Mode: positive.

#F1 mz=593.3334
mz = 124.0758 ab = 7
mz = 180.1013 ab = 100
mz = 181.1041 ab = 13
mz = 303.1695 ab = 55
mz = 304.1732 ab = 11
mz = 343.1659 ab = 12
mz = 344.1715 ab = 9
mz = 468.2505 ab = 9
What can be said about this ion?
[M+H]+ of C33H44N4O6; best candidate, uncertain: Urobilinogen, CCC1=C(C)C(Cc2[nH]c(Cc3[nH]c(CC4NC(=O)C(C)=C4CC)c(C)c3CCC(=O)O)c(CCC(=O)O)c2C)NC1=O. Likely class: Tetrapyrroles and derivatives. Estimated probability 0.69. RT 5.4 min.
Peak formulas, by exact mass: 124.0758 C7H10NO+ | 180.1013 C10H14NO2+ | 303.1695 C17H23N2O3+ | 468.2505 C31H34NO3+
Ranked candidates for C33H44N4O6 [M+H]+: Urobilinogen, CCC1=C(C)C(Cc2[nH]c(Cc3[nH]c(CC4NC(=O)C(C)=C4CC)c(C)c3CCC(=O)O)c(CCC(=O)O)c2C)NC1=O (0.69) | CCC1=C(C)C(Cc2[nH]c(Cc3[nH]c(CC4NC(=O)C(CC)=C4C)c(C)c3CCC(=O)O)c(CCC(=O)O)c2C)NC1=O (0.06) | not listed (0.25)

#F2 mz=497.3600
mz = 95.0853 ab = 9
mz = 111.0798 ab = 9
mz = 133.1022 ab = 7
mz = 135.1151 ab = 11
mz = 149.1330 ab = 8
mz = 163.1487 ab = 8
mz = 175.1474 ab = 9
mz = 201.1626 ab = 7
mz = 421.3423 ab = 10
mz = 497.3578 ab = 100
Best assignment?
Ion formula probably C32H49O4+. A better scan would help confirm this. Estimated probability 0.78. RT 6.4 min.
Peak formulas, by exact mass: 95.0853 C7H11+ | 111.0798 C7H11O+ | 135.1151 C10H15+ | 175.1474 C13H19+ | 201.1626 C15H21+ | 421.3423 C30H45O+ | 497.3578 C32H49O4+ (precursor)

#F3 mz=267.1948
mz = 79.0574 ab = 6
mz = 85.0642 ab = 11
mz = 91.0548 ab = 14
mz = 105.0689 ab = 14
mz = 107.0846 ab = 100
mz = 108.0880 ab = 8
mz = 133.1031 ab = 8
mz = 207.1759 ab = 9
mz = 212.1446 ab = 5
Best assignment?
Ion C16H27O3+, likely [M+H]+ of C16H26O3; structure open. Estimated probability 0.74. RT 6.6 min.
Peak formulas, by exact mass: 85.0642 C5H9O+ | 91.0548 C7H7+ | 105.0689 C8H9+ | 107.0846 C8H11+
Ranked candidates for C16H26O3 [M+H]+: Juvabione, COC(=O)C1=CCC(C(C)CC(=O)CC(C)C)CC1 (0.29) | not listed (0.71)

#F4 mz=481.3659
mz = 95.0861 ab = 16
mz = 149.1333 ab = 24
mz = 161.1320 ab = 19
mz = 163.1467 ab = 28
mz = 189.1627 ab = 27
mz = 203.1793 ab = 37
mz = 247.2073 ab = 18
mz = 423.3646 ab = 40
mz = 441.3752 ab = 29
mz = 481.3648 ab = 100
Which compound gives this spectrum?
Ion C30H50NaO3+, likely [M+Na]+ of C30H50O3; structure open. Estimated probability 0.85. RT 7.3 min.
Peak formulas, by exact mass: 95.0861 C7H11+ | 161.1320 C12H17+ | 163.1467 C12H19+ | 189.1627 C14H21+ | 203.1793 C15H23+ | 481.3648 C30H50NaO3+ (precursor)

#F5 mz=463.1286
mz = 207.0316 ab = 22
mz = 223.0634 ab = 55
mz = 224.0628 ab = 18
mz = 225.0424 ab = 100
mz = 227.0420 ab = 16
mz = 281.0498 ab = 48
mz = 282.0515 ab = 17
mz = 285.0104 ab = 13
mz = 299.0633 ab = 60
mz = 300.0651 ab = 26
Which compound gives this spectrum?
No annotation. RT 7.8 min.

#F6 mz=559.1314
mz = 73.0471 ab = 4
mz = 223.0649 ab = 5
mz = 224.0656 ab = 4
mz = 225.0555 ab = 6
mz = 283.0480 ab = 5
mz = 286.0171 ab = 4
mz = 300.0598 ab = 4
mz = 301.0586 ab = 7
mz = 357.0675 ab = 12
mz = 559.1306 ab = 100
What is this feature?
Reads as siloxane background ion. A better scan would help confirm this. Estimated probability 0.93. RT 8.4 min.

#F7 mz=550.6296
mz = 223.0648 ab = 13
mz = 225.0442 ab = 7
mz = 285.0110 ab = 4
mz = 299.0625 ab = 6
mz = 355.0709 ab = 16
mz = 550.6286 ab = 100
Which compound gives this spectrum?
Reads as siloxane background ion. Estimated probability 0.95. RT 8.5 min.

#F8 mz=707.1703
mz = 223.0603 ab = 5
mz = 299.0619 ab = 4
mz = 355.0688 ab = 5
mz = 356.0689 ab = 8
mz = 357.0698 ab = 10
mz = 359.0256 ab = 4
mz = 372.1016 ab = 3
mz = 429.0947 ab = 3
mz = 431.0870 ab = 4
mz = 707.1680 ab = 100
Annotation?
Reads as siloxane background ion. A better scan would help confirm this. Estimated probability 0.93. RT 9.4 min.

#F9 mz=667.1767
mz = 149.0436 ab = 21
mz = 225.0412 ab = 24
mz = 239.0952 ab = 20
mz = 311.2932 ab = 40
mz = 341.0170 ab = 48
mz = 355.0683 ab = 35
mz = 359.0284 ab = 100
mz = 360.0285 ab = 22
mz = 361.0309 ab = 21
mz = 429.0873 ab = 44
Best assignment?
Reads as siloxane background ion. Estimated probability 0.95. RT 9.5 min.

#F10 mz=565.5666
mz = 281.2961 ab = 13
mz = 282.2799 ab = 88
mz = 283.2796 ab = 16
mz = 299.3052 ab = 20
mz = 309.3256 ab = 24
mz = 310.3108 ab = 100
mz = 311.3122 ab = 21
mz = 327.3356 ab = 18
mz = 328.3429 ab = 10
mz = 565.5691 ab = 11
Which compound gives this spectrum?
Ion formula probably C36H73N2O2+. The call may need more than this one scan. Estimated probability 0.83. RT 9.6 min.
Peak formulas, by exact mass: 299.3052 C18H39N2O+ | 309.3256 C20H41N2+ | 310.3108 C20H40NO+ | 327.3356 C20H43N2O+ | 565.5691 C36H73N2O2+ (precursor)
Ranked candidates for C36H72N2O2 [M+H]+: N-[2-(hexadecanoylamino)ethyl]octadecanamide, CCCCCCCCCCCCCCCCCC(=O)NCCNC(=O)CCCCCCCCCCCCCCC (0.11) | CCCCCCCCCCCCCCCC(=O)NCCN(CC)C(=O)CCCCCCCCCCCCCCC (in silico) (0.05) | not listed (0.84)

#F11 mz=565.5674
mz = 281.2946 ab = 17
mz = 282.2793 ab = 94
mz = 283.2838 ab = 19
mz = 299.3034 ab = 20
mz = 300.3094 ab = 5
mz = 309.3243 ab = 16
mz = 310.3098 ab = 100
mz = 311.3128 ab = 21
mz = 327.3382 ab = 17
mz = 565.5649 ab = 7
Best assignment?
[M+H]+ of C36H72N2O2; probably N-[2-(hexadecanoylamino)ethyl]octadecanamide, CCCCCCCCCCCCCCCCCC(=O)NCCNC(=O)CCCCCCCCCCCCCCC or a near isomer. Estimated probability 0.73. RT 9.7 min.
Peak formulas, by exact mass: 281.2946 C18H37N2+ | 282.2793 C18H36NO+ | 299.3034 C18H39N2O+ | 309.3243 C20H41N2+ | 310.3098 C20H40NO+ | 565.5649 C36H73N2O2+ (precursor)
Ranked candidates for C36H72N2O2 [M+H]+: N-[2-(hexadecanoylamino)ethyl]octadecanamide, CCCCCCCCCCCCCCCCCC(=O)NCCNC(=O)CCCCCCCCCCCCCCC (0.73) | not listed (0.27)

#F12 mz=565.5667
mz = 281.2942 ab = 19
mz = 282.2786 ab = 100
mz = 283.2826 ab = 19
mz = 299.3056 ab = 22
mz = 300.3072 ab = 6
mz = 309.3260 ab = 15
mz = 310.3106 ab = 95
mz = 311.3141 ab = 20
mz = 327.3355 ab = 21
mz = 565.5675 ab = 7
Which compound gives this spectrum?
[M+H]+ of C36H72N2O2; probably N-[2-(hexadecanoylamino)ethyl]octadecanamide, CCCCCCCCCCCCCCCCCC(=O)NCCNC(=O)CCCCCCCCCCCCCCC or a near isomer. Likely class: Fatty Acyls. Estimated probability 0.73. RT 9.7 min.
Peak formulas, by exact mass: 281.2942 C18H37N2+ | 282.2786 C18H36NO+ | 299.3056 C18H39N2O+ | 309.3260 C20H41N2+ | 310.3106 C20H40NO+ | 327.3355 C20H43N2O+ | 565.5675 C36H73N2O2+ (precursor)
Ranked candidates for C36H72N2O2 [M+H]+: N-[2-(hexadecanoylamino)ethyl]octadecanamide, CCCCCCCCCCCCCCCCCC(=O)NCCNC(=O)CCCCCCCCCCCCCCC (0.73) | not listed (0.27)

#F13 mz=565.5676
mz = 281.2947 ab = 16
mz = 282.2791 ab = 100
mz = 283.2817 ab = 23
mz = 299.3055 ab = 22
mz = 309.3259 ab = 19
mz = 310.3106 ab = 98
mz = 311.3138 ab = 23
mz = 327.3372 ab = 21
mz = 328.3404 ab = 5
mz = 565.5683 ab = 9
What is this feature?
[M+H]+ of C36H72N2O2; probably N-[2-(hexadecanoylamino)ethyl]octadecanamide, CCCCCCCCCCCCCCCCCC(=O)NCCNC(=O)CCCCCCCCCCCCCCC or a near isomer. Likely class: Fatty Acyls. Estimated probability 0.73. RT 9.7 min.
Peak formulas, by exact mass: 281.2947 C18H37N2+ | 282.2791 C18H36NO+ | 299.3055 C18H39N2O+ | 309.3259 C20H41N2+ | 310.3106 C20H40NO+ | 327.3372 C20H43N2O+ | 565.5683 C36H73N2O2+ (precursor)
Ranked candidates for C36H72N2O2 [M+H]+: N-[2-(hexadecanoylamino)ethyl]octadecanamide, CCCCCCCCCCCCCCCCCC(=O)NCCNC(=O)CCCCCCCCCCCCCCC (0.73) | not listed (0.27)

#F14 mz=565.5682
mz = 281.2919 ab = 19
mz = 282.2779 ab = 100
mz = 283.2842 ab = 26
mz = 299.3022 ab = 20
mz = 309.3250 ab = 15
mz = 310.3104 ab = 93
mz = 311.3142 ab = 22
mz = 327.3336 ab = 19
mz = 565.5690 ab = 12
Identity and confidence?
[M+H]+ of C36H72N2O2; probably N-[2-(hexadecanoylamino)ethyl]octadecanamide, CCCCCCCCCCCCCCCCCC(=O)NCCNC(=O)CCCCCCCCCCCCCCC or a near isomer. Likely class: Fatty Acyls. Estimated probability 0.73. RT 10.3 min.
Peak formulas, by exact mass: 281.2919 C18H37N2+ | 282.2779 C18H36NO+ | 309.3250 C20H41N2+ | 310.3104 C20H40NO+ | 327.3336 C20H43N2O+ | 565.5690 C36H73N2O2+ (precursor)
Ranked candidates for C36H72N2O2 [M+H]+: N-[2-(hexadecanoylamino)ethyl]octadecanamide, CCCCCCCCCCCCCCCCCC(=O)NCCNC(=O)CCCCCCCCCCCCCCC (0.73) | not listed (0.27)

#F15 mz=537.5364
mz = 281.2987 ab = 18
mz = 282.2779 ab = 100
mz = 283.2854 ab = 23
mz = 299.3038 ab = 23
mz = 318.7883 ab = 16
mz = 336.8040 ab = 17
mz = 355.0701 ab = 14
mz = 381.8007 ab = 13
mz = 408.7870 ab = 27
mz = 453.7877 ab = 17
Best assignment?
Tentatively N-[2-(hexadecanoylamino)ethyl]hexadecanamide, CCCCCCCCCCCCCCCC(=O)NCCNC(=O)CCCCCCCCCCCCCCC or a related isomer (C34H68N2O2, [M+H]+). RT 10.3 min.

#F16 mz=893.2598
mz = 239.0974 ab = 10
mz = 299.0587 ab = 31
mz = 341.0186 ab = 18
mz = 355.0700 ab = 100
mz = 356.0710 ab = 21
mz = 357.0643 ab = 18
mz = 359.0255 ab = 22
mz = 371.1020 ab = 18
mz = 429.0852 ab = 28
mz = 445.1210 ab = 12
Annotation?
Reads as siloxane background ion. Estimated probability 0.95. RT 10.4 min.

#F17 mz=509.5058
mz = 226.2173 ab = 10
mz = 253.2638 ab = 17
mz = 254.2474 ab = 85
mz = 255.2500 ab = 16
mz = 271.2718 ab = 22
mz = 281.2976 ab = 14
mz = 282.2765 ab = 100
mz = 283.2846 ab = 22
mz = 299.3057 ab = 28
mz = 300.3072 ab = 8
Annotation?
Tentatively N-[2-(tetradecanoylamino)ethyl]hexadecanamide, CCCCCCCCCCCCCCCC(=O)NCCNC(=O)CCCCCCCCCCCCC or a related isomer (C32H64N2O2, [M+H]+). Likely class: Fatty Acyls. Estimated probability 0.50. RT 10.6 min.
Peak formulas, by exact mass: 253.2638 C16H33N2+ | 254.2474 C16H32NO+ | 271.2718 C16H35N2O+ | 282.2765 C18H36NO+ | 299.3057 C18H39N2O+
Ranked candidates for C32H64N2O2 [M+H]+: N-[2-(tetradecanoylamino)ethyl]hexadecanamide, CCCCCCCCCCCCCCCC(=O)NCCNC(=O)CCCCCCCCCCCCC (0.50) | not listed (0.50)

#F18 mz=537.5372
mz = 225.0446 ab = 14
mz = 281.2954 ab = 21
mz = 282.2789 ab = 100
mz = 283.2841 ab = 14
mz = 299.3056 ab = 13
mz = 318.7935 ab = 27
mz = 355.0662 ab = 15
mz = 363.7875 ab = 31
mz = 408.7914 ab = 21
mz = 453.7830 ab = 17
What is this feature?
Ion formula probably C34H69N2O2+. RT 11.0 min.

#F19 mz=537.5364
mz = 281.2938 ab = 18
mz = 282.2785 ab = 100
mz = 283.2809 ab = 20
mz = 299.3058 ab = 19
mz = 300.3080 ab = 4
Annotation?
Tentatively N-[2-(hexadecanoylamino)ethyl]hexadecanamide, CCCCCCCCCCCCCCCC(=O)NCCNC(=O)CCCCCCCCCCCCCCC or a related isomer (C34H68N2O2, [M+H]+). Likely class: Fatty Acyls. Estimated probability 0.67. RT 11.4 min.
Peak formulas, by exact mass: 281.2938 C18H37N2+ | 282.2785 C18H36NO+ | 299.3058 C18H39N2O+
Ranked candidates for C34H68N2O2 [M+H]+: N-[2-(hexadecanoylamino)ethyl]hexadecanamide, CCCCCCCCCCCCCCCC(=O)NCCNC(=O)CCCCCCCCCCCCCCC (0.67) | not listed (0.33)

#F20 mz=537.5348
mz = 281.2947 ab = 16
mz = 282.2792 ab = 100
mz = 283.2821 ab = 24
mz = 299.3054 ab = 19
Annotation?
Tentatively N-[2-(hexadecanoylamino)ethyl]hexadecanamide, CCCCCCCCCCCCCCCC(=O)NCCNC(=O)CCCCCCCCCCCCCCC or a related isomer (C34H68N2O2, [M+H]+). Likely class: Fatty Acyls. Estimated probability 0.68. RT 11.4 min.
Peak formulas, by exact mass: 281.2947 C18H37N2+ | 282.2792 C18H36NO+ | 299.3054 C18H39N2O+
Ranked candidates for C34H68N2O2 [M+H]+: N-[2-(hexadecanoylamino)ethyl]hexadecanamide, CCCCCCCCCCCCCCCC(=O)NCCNC(=O)CCCCCCCCCCCCCCC (0.68) | not listed (0.32)

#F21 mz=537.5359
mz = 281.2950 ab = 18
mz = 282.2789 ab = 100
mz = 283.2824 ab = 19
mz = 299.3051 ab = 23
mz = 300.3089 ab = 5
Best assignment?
Tentatively N-[2-(hexadecanoylamino)ethyl]hexadecanamide, CCCCCCCCCCCCCCCC(=O)NCCNC(=O)CCCCCCCCCCCCCCC or a related isomer (C34H68N2O2, [M+H]+). Likely class: Fatty Acyls. Estimated probability 0.68. RT 11.4 min.
Peak formulas, by exact mass: 281.2950 C18H37N2+ | 282.2789 C18H36NO+ | 299.3051 C18H39N2O+
Ranked candidates for C34H68N2O2 [M+H]+: N-[2-(hexadecanoylamino)ethyl]hexadecanamide, CCCCCCCCCCCCCCCC(=O)NCCNC(=O)CCCCCCCCCCCCCCC (0.68) | not listed (0.32)

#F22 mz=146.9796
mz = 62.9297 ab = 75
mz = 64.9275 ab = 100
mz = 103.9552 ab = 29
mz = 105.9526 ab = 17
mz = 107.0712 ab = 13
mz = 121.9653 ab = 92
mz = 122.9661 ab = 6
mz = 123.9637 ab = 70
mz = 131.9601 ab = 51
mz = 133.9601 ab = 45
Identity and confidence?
Reads as inorganic or metal-containing ion. Estimated probability 0.80. RT 12.1 min.

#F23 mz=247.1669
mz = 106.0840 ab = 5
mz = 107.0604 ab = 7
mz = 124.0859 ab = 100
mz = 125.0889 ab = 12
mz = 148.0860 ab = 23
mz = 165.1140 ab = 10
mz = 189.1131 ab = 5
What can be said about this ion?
Ion formula probably C12H19N6+. Estimated probability 0.74. RT 12.1 min.
Peak formulas, by exact mass: 107.0604 C6H7N2+ | 124.0859 C6H10N3+ | 148.0860 C8H10N3+ | 189.1131 C10H13N4+

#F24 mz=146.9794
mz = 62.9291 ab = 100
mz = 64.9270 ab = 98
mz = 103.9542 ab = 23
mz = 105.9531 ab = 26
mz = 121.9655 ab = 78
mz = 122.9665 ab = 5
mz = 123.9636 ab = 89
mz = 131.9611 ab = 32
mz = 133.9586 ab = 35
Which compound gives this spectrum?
Reads as inorganic or metal-containing ion. Estimated probability 0.80. RT 12.1 min.

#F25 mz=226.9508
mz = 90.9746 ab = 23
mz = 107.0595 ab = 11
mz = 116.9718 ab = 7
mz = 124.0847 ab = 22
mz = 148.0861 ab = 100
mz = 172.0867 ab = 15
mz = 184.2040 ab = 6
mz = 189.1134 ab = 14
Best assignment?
Reads as inorganic or metal-containing ion. A better scan would help confirm this. Estimated probability 0.76. RT 12.2 min.

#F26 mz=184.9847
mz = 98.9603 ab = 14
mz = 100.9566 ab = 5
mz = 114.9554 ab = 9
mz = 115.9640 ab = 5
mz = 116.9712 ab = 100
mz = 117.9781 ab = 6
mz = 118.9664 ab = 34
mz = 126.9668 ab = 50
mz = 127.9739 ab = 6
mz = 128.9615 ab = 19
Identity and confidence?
Reads as inorganic or metal-containing ion. Estimated probability 0.80. RT 12.2 min.

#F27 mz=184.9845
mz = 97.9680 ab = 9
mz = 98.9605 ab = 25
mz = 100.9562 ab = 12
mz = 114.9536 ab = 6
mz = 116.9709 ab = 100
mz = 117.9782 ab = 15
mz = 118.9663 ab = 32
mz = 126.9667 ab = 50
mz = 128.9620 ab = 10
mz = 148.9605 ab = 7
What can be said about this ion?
Reads as inorganic or metal-containing ion. Estimated probability 0.80. RT 12.2 min.

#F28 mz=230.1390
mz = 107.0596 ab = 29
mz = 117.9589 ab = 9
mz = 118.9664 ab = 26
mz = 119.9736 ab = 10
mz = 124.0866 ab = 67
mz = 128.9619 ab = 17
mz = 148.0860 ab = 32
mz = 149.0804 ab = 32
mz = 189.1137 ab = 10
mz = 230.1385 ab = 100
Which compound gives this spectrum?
Ion formula probably C12H16N5+. A better scan would help confirm this. Estimated probability 0.80. RT 12.2 min.
Peak formulas, by exact mass: 107.0596 C6H7N2+ | 124.0866 C6H10N3+ | 148.0860 C8H10N3+ | 189.1137 C10H13N4+ | 230.1385 C12H16N5+ (precursor)

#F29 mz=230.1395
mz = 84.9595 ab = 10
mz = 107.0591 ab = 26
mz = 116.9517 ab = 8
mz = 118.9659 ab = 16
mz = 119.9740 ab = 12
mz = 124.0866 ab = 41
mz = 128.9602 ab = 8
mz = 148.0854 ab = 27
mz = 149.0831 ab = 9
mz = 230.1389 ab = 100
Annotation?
Ion formula probably C12H16N5+. A better scan would help confirm this. RT 12.3 min.

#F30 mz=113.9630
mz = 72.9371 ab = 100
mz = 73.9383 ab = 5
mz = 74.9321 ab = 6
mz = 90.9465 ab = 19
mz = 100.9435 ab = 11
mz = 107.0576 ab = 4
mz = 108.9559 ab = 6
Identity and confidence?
Reads as inorganic or metal-containing ion. Estimated probability 0.80. RT 12.3 min.

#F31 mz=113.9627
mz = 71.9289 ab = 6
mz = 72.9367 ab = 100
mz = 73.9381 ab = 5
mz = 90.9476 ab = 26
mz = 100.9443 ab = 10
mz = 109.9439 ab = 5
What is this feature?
Reads as inorganic or metal-containing ion. Estimated probability 0.80. RT 12.3 min.

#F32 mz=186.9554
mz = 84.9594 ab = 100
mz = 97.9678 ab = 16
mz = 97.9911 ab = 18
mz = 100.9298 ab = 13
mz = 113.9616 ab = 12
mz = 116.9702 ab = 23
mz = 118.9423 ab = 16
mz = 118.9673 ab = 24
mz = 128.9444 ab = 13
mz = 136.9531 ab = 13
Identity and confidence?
Reads as inorganic or metal-containing ion. Estimated probability 0.80. RT 12.4 min.

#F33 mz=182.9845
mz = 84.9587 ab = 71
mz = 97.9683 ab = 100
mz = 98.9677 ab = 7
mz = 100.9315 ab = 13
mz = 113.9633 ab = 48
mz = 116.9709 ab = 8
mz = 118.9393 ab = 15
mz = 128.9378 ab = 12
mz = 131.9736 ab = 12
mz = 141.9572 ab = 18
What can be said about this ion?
Reads as inorganic or metal-containing ion. Estimated probability 0.80. RT 12.4 min.

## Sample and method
Source: Acinonyx jubatus
Acquired on: maXis
Preparation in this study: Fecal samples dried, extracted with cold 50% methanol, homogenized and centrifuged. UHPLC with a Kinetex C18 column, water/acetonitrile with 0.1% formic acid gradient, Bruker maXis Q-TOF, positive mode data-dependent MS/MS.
Treatment: beef-only diet
Extract: 50% methanol
Method: C18 UHPLC, maXis Q-TOF, positive mode
Material: feces
Project: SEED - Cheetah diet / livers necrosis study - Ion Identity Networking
